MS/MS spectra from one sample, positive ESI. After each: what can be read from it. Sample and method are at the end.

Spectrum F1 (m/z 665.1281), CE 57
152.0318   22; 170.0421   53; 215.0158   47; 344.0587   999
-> Tentative composition C22H30N2NaO20+. Class: Carboxylic acids and derivatives. (p = 0.73). It comes off at 520 s.
Peak formulas, by exact mass: m/z 170.0421 C5H9NNaO4+; m/z 215.0158 C6H8NaO7+; m/z 344.0587 C11H15NNaO10+

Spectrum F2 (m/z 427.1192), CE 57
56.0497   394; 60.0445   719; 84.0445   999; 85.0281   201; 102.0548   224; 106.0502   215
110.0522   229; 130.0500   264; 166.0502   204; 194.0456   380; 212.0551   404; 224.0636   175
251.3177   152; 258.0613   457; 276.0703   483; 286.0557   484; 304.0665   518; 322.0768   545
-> Fragments with one fitting formula: 130.0500 C5H8NO3+, 106.0502 C3H8NO3+, 102.0548 C4H8NO2+, 85.0281 C4H5O2+, 84.0445 C4H6NO+, 60.0445 C2H6NO+, 56.0497 C3H6N+. Commonly read as 84.0445 (glutamate or glutamine fragment), though other structures fit. No confident formula. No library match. It comes off at 520 s.

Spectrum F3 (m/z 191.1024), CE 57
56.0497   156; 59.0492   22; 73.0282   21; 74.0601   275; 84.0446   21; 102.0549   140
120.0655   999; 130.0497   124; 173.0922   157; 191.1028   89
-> [M+H]+ of C7H14N2O4; a weak lead is alanyl-threonine, CC(N)C(=O)NC(C(=O)O)C(C)O or something close to it. (p = 0.53). It comes off at 520 s.
Structure candidates for C7H14N2O4 [M+H]+, most likely first: alanyl-threonine, CC(N)C(=O)NC(C(=O)O)C(C)O: 53%; other: 47%
Peak formulas, by exact mass: m/z 56.0497 C3H6N+; m/z 74.0601 C3H8NO+; m/z 102.0549 C4H8NO2+ (loss of C3H7NO2); m/z 120.0655 C4H10NO3+ (loss of C3H5NO); m/z 130.0497 C5H8NO3+ (loss of C2H7NO); m/z 173.0922 C7H13N2O3+ (loss of H2O); m/z 191.1028 C7H15N2O4+ precursor

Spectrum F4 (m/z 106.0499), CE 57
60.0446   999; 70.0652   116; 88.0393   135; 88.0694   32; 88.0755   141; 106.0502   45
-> [M+H]+ of C3H7NO3, probably SERINE, NC(CO)C(=O)O. Class: Carboxylic acids and derivatives. (p = 0.85). It comes off at 521 s.
Structure candidates for C3H7NO3 [M+H]+, most likely first: SERINE, NC(CO)C(=O)O: 85%; other: 15%
Peak formulas, by exact mass: m/z 60.0446 C2H6NO+ (loss of CH2O2); m/z 88.0393 C3H6NO2+ (loss of H2O); m/z 106.0502 C3H8NO3+ precursor

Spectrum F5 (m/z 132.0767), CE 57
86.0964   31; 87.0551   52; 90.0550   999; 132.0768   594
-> [M+H]+ of C4H9N3O2, probably Creatine, CN(CC(=O)O)C(=N)N. Class: Carboxylic acids and derivatives. (p = 0.88). It comes off at 523 s.
Structure candidates for C4H9N3O2 [M+H]+, most likely first: Creatine, CN(CC(=O)O)C(=N)N: 88%; other: 12%
Peak formulas, by exact mass: m/z 87.0551 C3H7N2O+ (loss of CH3NO); m/z 90.0550 C3H8NO2+ (loss of CH2N2); m/z 132.0768 C4H10N3O2+ precursor

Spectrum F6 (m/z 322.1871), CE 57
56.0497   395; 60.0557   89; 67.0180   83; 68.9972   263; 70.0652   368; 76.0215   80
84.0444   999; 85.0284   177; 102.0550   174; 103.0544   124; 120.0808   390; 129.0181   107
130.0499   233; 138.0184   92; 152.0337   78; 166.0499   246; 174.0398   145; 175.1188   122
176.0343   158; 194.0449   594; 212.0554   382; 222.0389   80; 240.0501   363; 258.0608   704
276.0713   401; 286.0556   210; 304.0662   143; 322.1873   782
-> Fragments with one fitting formula: 130.0499 C5H8NO3+, 120.0808 C8H10N+, 103.0544 C8H7+, 102.0550 C4H8NO2+, 85.0284 C4H5O2+, 84.0444 C4H6NO+, 70.0652 C4H8N+, 67.0180 C4H3O+, 56.0497 C3H6N+. Commonly read as 120.0808 (phenylalanine immonium), 84.0444 (glutamate or glutamine fragment), 70.0652 (proline immonium), though other structures fit. No confident formula. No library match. The spectrum may be mixed. It comes off at 523 s.

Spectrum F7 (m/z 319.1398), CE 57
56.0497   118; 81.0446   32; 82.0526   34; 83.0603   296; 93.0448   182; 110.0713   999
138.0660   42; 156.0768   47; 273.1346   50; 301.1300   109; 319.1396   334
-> [M+H]+ of C15H18N4O4; a weak lead is histidyltyrosine, NC(Cc1cnc[nH]1)C(=O)NC(Cc1ccc(O)cc1)C(=O)O or something close to it. Class: Carboxylic acids and derivatives. (p = 0.52). It comes off at 523 s.
Structure candidates for C15H18N4O4 [M+H]+, most likely first: histidyltyrosine, NC(Cc1cnc[nH]1)C(=O)NC(Cc1ccc(O)cc1)C(=O)O: 34%; other: 66%
Peak formulas, by exact mass: m/z 56.0497 C3H6N+; m/z 83.0603 C4H7N2+; m/z 93.0448 C5H5N2+; m/z 110.0713 C5H8N3+; m/z 138.0660 C6H8N3O+; m/z 156.0768 C6H10N3O2+; m/z 273.1346 C14H17N4O2+ (loss of CH2O2); m/z 301.1300 C15H17N4O3+ (loss of H2O); m/z 319.1396 C15H19N4O4+ precursor

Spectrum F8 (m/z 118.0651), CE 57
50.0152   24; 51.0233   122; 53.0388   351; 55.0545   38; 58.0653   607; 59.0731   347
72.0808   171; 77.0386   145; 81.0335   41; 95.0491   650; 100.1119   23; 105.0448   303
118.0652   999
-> Ion formula C8H8N+; adduct and structure open. It comes off at 523 s.

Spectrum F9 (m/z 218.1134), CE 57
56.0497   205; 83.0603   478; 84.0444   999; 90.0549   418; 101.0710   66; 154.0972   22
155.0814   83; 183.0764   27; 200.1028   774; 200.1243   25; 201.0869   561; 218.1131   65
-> [M+H]+ of C8H15N3O4; a weak lead is H-Gln-Ala-OH, CC(NC(=O)C(N)CCC(N)=O)C(=O)O or something close to it. Class: Carboxylic acids and derivatives. (p = 0.52). It comes off at 525 s.
Structure candidates for C8H15N3O4 [M+H]+, most likely first: H-Gln-Ala-OH, CC(NC(=O)C(N)CCC(N)=O)C(=O)O: 52%; other: 48%
Peak formulas, by exact mass: m/z 56.0497 C3H6N+; m/z 83.0603 C4H7N2+; m/z 84.0444 C4H6NO+; m/z 90.0549 C3H8NO2+; m/z 101.0710 C4H9N2O+; m/z 155.0814 C7H11N2O2+ (loss of CH5NO2); m/z 200.1028 C8H14N3O3+ (loss of H2O); m/z 201.0869 C8H13N2O4+ (loss of NH3); m/z 218.1131 C8H16N3O4+ precursor

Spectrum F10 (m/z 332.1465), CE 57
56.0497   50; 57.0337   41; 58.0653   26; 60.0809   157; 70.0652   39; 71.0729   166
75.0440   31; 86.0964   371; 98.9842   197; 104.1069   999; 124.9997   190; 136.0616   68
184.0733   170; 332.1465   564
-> Likely formula C11H26NO8P ([M+H]+, ion C11H27NO8P+). (p = 0.83). It comes off at 525 s.
Structure candidates for C11H26NO8P [M+H]+, most likely first: C[N+](C)(C)CCOP(=O)([O-])OCC(O)COCC(O)CO (in silico): 17%; other: 83%
Peak formulas, by exact mass: m/z 56.0497 C3H6N+; m/z 57.0337 C3H5O+; m/z 60.0809 C3H10N+; m/z 86.0964 C5H12N+; m/z 98.9842 H4O4P+; m/z 104.1069 C5H14NO+; m/z 124.9997 C2H6O4P+; m/z 184.0733 C5H15NO4P+; m/z 332.1465 C11H27NO8P+ precursor

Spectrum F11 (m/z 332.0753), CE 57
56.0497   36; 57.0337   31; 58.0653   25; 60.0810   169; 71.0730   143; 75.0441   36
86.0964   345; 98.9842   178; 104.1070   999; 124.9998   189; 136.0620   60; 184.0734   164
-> Formula candidates: C10H15N5O6P+ (score 0.89, explains 100%). If right, neutral C10H14N5O6P, [M+H]+. If C10H15N5O6P+: fragments: 136.0620 C5H6N5+, 124.9998 C2H6O4P+, 98.9842 H4O4P+, 86.0964 C5H12N+, 60.0810 C3H10N+. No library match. The spectrum may be mixed. It comes off at 527 s.

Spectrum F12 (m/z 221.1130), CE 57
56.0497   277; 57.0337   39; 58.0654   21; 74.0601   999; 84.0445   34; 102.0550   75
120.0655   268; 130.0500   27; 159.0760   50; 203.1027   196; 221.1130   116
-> [M+H]+ of C8H16N2O5; a weak lead is threonyl-threonine, CC(O)C(N)C(=O)NC(C(=O)O)C(C)O or something close to it. Class: Carboxylic acids and derivatives. (p = 0.67). It comes off at 528 s.
Structure candidates for C8H16N2O5 [M+H]+, most likely first: threonyl-threonine, CC(O)C(N)C(=O)NC(C(=O)O)C(C)O: 67%; CC(O)C(N)C(=O)OC(C)C(N)C(=O)O: 3%; other: 30%
Peak formulas, by exact mass: m/z 56.0497 C3H6N+; m/z 74.0601 C3H8NO+; m/z 102.0550 C4H8NO2+; m/z 120.0655 C4H10NO3+; m/z 159.0760 C6H11N2O3+ (loss of C2H6O2); m/z 203.1027 C8H15N2O4+ (loss of H2O); m/z 221.1130 C8H17N2O5+ precursor

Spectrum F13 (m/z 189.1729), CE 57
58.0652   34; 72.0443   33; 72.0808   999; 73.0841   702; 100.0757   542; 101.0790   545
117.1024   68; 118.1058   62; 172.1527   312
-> Fragments with one fitting formula: 117.1024 C5H13N2O+, 100.0757 C5H10NO+, 72.0808 C4H10N+. No confident formula. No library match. The spectrum may be mixed. It comes off at 530 s.

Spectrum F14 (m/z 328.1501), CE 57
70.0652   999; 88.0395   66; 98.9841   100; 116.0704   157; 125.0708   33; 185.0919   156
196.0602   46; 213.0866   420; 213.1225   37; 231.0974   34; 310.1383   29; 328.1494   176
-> [M+H]+ of C14H21N3O6; a weak lead is Pro-Asp-Pro, O=C(O)CC(NC(=O)C1CCCN1)C(=O)N1CCCC1C(=O)O or something close to it. (p = 0.60). It comes off at 530 s.
Structure candidates for C14H21N3O6 [M+H]+, most likely first: Pro-Asp-Pro, O=C(O)CC(NC(=O)C1CCCN1)C(=O)N1CCCC1C(=O)O: 60%; other: 40%
Peak formulas, by exact mass: m/z 70.0652 C4H8N+; m/z 88.0395 C3H6NO2+; m/z 116.0704 C5H10NO2+; m/z 185.0919 C8H13N2O3+; m/z 196.0602 C9H10NO4+; m/z 213.0866 C9H13N2O4+; m/z 328.1494 C14H22N3O6+ precursor

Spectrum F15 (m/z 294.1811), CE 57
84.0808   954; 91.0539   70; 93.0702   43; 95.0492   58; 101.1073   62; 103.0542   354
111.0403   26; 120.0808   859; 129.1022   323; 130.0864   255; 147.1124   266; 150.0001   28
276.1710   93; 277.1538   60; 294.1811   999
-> [M+H]+ of C15H23N3O3; probably phenylalanyllysine, NCCCCC(NC(=O)C(N)Cc1ccccc1)C(=O)O or a near isomer. Class: Carboxylic acids and derivatives. (p = 0.74). It comes off at 531 s.
Structure candidates for C15H23N3O3 [M+H]+, most likely first: phenylalanyllysine, NCCCCC(NC(=O)C(N)Cc1ccccc1)C(=O)O: 74%; Lysylphenylalanine, NCCCCC(N)C(=O)NC(Cc1ccccc1)C(=O)O: 3%; other: 23%
Peak formulas, by exact mass: m/z 84.0808 C5H10N+; m/z 91.0539 C7H7+; m/z 93.0702 C7H9+; m/z 95.0492 C6H7O+; m/z 101.1073 C5H13N2+; m/z 103.0542 C8H7+; m/z 120.0808 C8H10N+; m/z 129.1022 C6H13N2O+; m/z 130.0864 C6H12NO2+; m/z 147.1124 C6H15N2O2+; m/z 276.1710 C15H22N3O2+ (loss of H2O); m/z 277.1538 C15H21N2O3+ (loss of NH3); m/z 294.1811 C15H24N3O3+ precursor

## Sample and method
Species: Homo sapiens
MS platform: Thermo Q Exactive HF hybrid Orbitrap
This injection: material: A549 cells; strain: A549; time: 4 days; treatment: mock infection (DMEM only); genotype: Human
Project: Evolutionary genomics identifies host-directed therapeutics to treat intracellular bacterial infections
